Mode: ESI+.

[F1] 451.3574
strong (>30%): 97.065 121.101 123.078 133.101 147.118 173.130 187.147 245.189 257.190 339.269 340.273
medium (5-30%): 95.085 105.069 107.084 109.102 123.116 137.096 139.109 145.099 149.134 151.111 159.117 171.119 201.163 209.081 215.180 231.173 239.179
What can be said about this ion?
Ion formula probably C31H47O2+. This ion alone may not settle the call. RT = 367 s

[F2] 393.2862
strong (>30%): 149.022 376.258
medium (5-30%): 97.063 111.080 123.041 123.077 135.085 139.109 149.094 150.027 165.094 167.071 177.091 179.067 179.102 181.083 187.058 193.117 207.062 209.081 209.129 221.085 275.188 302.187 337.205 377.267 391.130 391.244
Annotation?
[M+NH4]+ of C21H33N3O3; best candidate, uncertain: CC(C)(C)C(=O)Nc1cc(NC(=O)C(C)(C)C)cc(NC(=O)C(C)(C)C)c1. A better scan would help confirm this. Confidence 0.61. RT = 268 s.
Candidates for C21H33N3O3 [M+NH4]+, with the chance of each: CC(C)(C)C(=O)Nc1cc(NC(=O)C(C)(C)C)cc(NC(=O)C(C)(C)C)c1 (0.61); N-[3,5-bis(2-methylbutanoylamino)phenyl]-2-methylbutanamide, CCC(C)C(=O)Nc1cc(NC(=O)C(C)CC)cc(NC(=O)C(C)CC)c1 (0.04); something else (0.35)
Assigned peaks: 377.267: C21H35N3O3+•; 376.258: C21H34N3O3+ (NH3 lost); 302.187: C19H26O3+•; 207.062: C9H9N3O3+•; 177.091: C11H13O2+; 149.094: C8H11N3+•; 149.022: C8H5O3+; 111.080: C7H11O+

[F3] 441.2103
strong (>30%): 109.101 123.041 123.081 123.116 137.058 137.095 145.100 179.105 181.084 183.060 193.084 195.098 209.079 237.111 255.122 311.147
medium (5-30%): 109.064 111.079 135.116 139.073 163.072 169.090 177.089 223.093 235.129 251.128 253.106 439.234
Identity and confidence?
Likely formula C20H34O9 ([M+Na]+, ion C20H34NaO9+). A better scan would help confirm this. Confidence 0.74. RT = 364 s.
Assigned peaks: 255.122: C13H19O5+ (C7H15NaO4 lost); 253.106: C13H17O5+ (C7H17NaO4 lost); 237.111: C13H17O4+; 235.129: C12H20NaO3+; 223.093: C10H16NaO4+; 209.079: C11H13O4+; 195.098: C9H16NaO3+; 181.084: C8H14NaO3+; 179.105: C11H15O2+; 177.089: C9H14NaO2+; 163.072: C8H12NaO2+; 145.100: C11H13+; 139.073: C6H12NaO2+; 137.095: C9H13O+; 137.058: C6H10NaO2+; 135.116: C10H15+; 123.116: C9H15+; 111.079: C7H11O+; 109.101: C8H13+; 109.064: C7H9O+

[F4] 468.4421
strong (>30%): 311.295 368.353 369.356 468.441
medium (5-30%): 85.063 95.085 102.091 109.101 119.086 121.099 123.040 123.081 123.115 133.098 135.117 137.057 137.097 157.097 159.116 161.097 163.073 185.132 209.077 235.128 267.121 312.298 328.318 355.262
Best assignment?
Ion formula probably C29H58NO3+. A better scan would help confirm this. RT = 335 s

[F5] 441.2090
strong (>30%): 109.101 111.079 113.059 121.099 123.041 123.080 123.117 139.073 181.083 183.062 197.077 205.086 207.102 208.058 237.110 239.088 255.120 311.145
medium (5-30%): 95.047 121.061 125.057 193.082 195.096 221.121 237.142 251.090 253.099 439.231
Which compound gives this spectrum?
Likely formula C20H34O9 ([M+Na]+, ion C20H34NaO9+). A better scan would help confirm this. Confidence 0.81. RT = 365 s.
Assigned peaks: 311.145: C14H24NaO6+ (C6H10O3 lost); 255.120: C11H20NaO5+ (C9H14O4 lost); 239.088: C10H16NaO5+; 237.110: C11H18NaO4+; 205.086: C12H13O3+; 197.077: C8H14NaO4+; 193.082: C9H14NaO3+; 183.062: C7H12NaO4+; 181.083: C8H14NaO3+; 139.073: C6H12NaO2+; 125.057: C5H10NaO2+; 123.117: C9H15+; 121.061: C6H10NaO+; 113.059: C6H9O2+; 109.101: C8H13+; 95.047: C4H8NaO+

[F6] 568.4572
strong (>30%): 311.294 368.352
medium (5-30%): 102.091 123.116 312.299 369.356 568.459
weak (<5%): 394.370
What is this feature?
Likely formula C33H61NO6 ([M+H]+, ion C33H62NO6+). Confidence 0.85. RT = 339 s.
Candidates for C33H61NO6 [M+H]+, with the chance of each: CCCCCCCCCCCCCCCCCC(=O)OCCN1C(C)(C)CC(OC(=O)CCC(=O)O)CC1(C)C (in silico) (0.21); something else (0.79)
Assigned peaks: 568.459: precursor; 368.352: C23H46NO2+; 311.294: C20H39O2+; 123.116: C9H15+; 102.091: C5H12NO+

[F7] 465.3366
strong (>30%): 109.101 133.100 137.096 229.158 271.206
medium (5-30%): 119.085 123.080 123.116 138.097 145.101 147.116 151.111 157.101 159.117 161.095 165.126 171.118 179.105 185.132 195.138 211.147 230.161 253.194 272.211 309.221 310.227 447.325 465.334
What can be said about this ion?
Ion formula probably C31H45O3+. Confidence 0.63. RT = 340 s.
Assigned peaks: 465.334: precursor; 447.325: C31H43O2+ (H2O lost); 309.221: C22H29O+ (C9H16O2 lost); 253.194: C19H25+; 229.158: C16H21O+; 211.147: C16H19+; 195.138: C12H19O2+; 185.132: C14H17+; 179.105: C11H15O2+; 165.126: C11H17O+; 161.095: C11H13O+; 159.117: C12H15+; 157.101: C12H13+; 151.111: C10H15O+; 147.116: C11H15+; 145.101: C11H13+; 137.096: C9H13O+; 133.100: C10H13+; 123.116: C9H15+; 119.085: C9H11+; 109.101: C8H13+

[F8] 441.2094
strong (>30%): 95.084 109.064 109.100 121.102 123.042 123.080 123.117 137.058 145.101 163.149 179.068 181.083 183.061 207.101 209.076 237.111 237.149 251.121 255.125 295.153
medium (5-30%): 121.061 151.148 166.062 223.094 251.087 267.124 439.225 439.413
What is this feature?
Likely formula C20H34O9 ([M+Na]+, ion C20H34NaO9+). A better scan would help confirm this. Confidence 0.72. RT = 358 s.
Assigned peaks: 295.153: C16H23O5+ (C4H11NaO4 lost); 237.111: C13H17O4+; 223.094: C10H16NaO4+; 207.101: C12H15O3+; 181.083: C8H14NaO3+; 179.068: C8H12NaO3+; 166.062: C9H10O3+•; 151.148: C11H19+; 145.101: C11H13+; 123.117: C9H15+; 121.102: C9H13+; 121.061: C6H10NaO+; 109.100: C8H13+; 109.064: C7H9O+; 95.084: C7H11+

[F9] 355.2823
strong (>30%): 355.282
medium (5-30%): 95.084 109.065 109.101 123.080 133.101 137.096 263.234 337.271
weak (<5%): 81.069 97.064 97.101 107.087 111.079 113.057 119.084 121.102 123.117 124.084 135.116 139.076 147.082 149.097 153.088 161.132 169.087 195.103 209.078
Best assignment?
Ion formula probably C21H39O4+. A better scan would help confirm this. Confidence 0.85. RT = 343 s.
Assigned peaks: 355.282: precursor; 161.132: C12H17+ (C9H22O4 lost); 139.076: C8H11O2+; 137.096: C9H13O+; 135.116: C10H15+; 133.101: C10H13+; 123.117: C9H15+; 121.102: C9H13+; 119.084: C9H11+; 111.079: C7H11O+; 109.101: C8H13+; 109.065: C7H9O+; 97.101: C7H13+; 97.064: C6H9O+; 81.069: C6H9+

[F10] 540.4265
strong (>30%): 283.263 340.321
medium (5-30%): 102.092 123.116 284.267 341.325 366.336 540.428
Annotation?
Likely formula C31H57NO6 ([M+H]+, ion C31H58NO6+). Confidence 0.81. RT = 318 s.
Candidates for C31H57NO6 [M+H]+, with the chance of each: CCCCCCCCCCCCCCCC(=O)OCCN1C(C)(C)CC(OC(=O)CCC(=O)O)CC1(C)C (in silico) (0.23); something else (0.77)
Assigned peaks: 540.428: precursor; 366.336: C23H44NO2+ (C8H14O4 lost); 340.321: C21H42NO2+; 283.263: C18H35O2+; 123.116: C9H15+; 102.092: C5H12NO+

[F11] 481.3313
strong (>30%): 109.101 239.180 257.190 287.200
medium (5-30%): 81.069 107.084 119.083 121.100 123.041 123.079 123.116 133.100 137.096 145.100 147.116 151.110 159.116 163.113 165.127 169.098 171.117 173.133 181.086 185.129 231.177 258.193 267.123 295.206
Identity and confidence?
Fragments with one fitting formula: 173.133 C13H17+, 171.117 C13H15+, 165.127 C11H17O+, 159.116 C12H15+, 147.116 C11H15+, 137.096 C9H13O+, 133.100 C10H13+, 109.101 C8H13+, 81.069 C6H9+. RT = 303 s

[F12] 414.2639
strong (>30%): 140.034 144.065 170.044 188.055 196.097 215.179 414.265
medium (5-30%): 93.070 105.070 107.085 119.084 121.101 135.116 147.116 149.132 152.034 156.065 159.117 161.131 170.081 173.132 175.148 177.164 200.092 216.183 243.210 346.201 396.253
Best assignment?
Likely formula C25H35NO4 ([M+H]+, ion C25H36NO4+). Confidence 0.99. RT = 352 s.
Candidates for C25H35NO4 [M+H]+, with the chance of each: Phomasetin, CC=CC=CC1C(C)=CC2CC(C)CCC2C1(C)C(O)=C1C(=O)C(CO)N(C)C1=O (0.48); Coniosetin, CC=CC=CC1C(C)=CC2CC(C)CCC2C1(C)C(O)=C1C(=O)C(C(C)O)N=C1O (0.16); something else (0.36)
Assigned peaks: 414.265: precursor; 396.253: C25H34NO3+ (H2O lost); 346.201: C20H28NO4+ (C5H8 lost); 243.210: C18H27+ (C7H9NO4 lost); 215.179: C16H23+ (C9H13NO4 lost); 200.092: C9H14NO4+; 196.097: C10H14NO3+; 175.148: C13H19+; 173.132: C13H17+; 170.081: C8H12NO3+; 170.044: C7H8NO4+; 161.131: C12H17+; 159.117: C12H15+; 156.065: C7H10NO3+; 152.034: C7H6NO3+; 149.132: C11H17+; 147.116: C11H15+; 144.065: C6H10NO3+; 140.034: C6H6NO3+; 135.116: C10H15+; 121.101: C9H13+; 119.084: C9H11+; 107.085: C8H11+; 105.070: C8H9+; 93.070: C7H9+

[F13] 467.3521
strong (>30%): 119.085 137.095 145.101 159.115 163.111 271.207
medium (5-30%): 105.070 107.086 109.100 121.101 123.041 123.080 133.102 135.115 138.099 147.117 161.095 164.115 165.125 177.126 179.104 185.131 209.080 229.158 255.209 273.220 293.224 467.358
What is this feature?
Fragments with one fitting formula: 147.117 C11H15+, 145.101 C11H13+, 121.101 C9H13+, 119.085 C9H11+, 109.100 C8H13+, 107.086 C8H11+. RT = 330 s

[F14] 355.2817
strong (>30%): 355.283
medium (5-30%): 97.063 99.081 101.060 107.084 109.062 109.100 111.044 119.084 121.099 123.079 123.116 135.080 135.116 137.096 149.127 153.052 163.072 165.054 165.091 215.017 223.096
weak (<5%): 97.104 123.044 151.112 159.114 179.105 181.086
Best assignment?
Fragments with one fitting formula: 151.112 C10H15O+, 137.096 C9H13O+, 135.116 C10H15+, 135.080 C9H11O+, 123.116 C9H15+, 111.044 C6H7O2+, 101.060 C5H9O2+. RT = 341 s

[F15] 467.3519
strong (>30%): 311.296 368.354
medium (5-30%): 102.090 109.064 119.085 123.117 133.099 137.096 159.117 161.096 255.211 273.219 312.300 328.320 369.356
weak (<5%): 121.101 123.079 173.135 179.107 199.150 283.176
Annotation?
Ion formula probably C31H47O3+. Some main peaks are unassigned, so the spectrum may be mixed. RT = 331 s

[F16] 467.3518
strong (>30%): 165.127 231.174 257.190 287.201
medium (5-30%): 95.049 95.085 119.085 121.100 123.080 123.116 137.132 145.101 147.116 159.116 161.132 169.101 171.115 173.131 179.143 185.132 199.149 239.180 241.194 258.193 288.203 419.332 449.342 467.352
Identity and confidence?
Ion formula probably C31H47O3+. Confidence 0.76. RT = 314 s.
Assigned peaks: 467.352: precursor; 449.342: C31H45O2+ (H2O lost); 287.201: C19H27O2+ (C12H20O lost); 257.190: C18H25O+; 241.194: C18H25+; 239.180: C18H23+; 231.174: C16H23O+; 185.132: C14H17+; 179.143: C12H19O+; 173.131: C13H17+; 171.115: C13H15+; 169.101: C13H13+; 165.127: C11H17O+; 161.132: C12H17+; 159.116: C12H15+; 147.116: C11H15+; 145.101: C11H13+; 137.132: C10H17+; 123.116: C9H15+; 121.100: C9H13+; 119.085: C9H11+; 95.085: C7H11+; 95.049: C6H7O+

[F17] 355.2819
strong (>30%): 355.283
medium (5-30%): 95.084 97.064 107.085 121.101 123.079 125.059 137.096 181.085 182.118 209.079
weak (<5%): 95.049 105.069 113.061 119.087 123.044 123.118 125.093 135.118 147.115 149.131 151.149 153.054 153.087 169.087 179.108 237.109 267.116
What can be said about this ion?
Ion formula probably C21H39O4+. A better scan would help confirm this. RT = 339 s

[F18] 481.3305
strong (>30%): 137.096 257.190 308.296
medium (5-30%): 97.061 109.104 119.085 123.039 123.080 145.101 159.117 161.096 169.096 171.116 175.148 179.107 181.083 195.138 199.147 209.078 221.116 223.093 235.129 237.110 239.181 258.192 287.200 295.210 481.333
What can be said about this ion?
Fragments with one fitting formula: 171.116 C13H15+, 159.117 C12H15+, 145.101 C11H13+, 137.096 C9H13O+, 119.085 C9H11+. RT = 307 s

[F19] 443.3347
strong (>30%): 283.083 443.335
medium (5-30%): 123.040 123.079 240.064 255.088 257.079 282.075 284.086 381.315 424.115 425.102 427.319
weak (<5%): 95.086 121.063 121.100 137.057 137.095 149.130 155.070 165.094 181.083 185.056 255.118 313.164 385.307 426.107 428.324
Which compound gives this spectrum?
Fragments with one fitting formula: 155.070 C8H11O3+, 95.086 C7H11+. RT = 350 s

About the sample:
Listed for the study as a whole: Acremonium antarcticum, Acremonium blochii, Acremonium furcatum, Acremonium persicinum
Instrument: impact HD
Preparation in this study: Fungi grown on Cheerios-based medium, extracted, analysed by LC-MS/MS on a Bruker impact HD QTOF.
Medium: Cheerios-based medium
Method: LC-MS/MS, Bruker impact HD
Data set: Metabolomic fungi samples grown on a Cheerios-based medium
Tags: Metabolomic, fungi, Microbes, Cheerios
